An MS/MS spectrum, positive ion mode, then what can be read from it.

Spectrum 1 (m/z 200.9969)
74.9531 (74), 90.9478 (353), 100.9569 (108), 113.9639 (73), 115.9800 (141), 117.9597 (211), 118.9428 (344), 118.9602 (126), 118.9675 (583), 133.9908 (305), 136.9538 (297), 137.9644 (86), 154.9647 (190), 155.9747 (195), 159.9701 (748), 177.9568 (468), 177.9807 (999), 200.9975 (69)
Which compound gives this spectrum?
Reads as inorganic or metal-containing ion. It comes off at 863 s.

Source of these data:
Sample origin: Blautia obeum
Mass spectrometer: Q Exactive
Study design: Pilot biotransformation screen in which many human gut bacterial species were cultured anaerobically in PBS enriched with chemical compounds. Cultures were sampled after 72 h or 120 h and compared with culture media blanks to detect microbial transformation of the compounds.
Extract: methanol-water 1:1
Medium: PBS 1x enriched with chemical compounds
Setting: anaerobic
Material: bacterial culture
Time: 72 h
Method: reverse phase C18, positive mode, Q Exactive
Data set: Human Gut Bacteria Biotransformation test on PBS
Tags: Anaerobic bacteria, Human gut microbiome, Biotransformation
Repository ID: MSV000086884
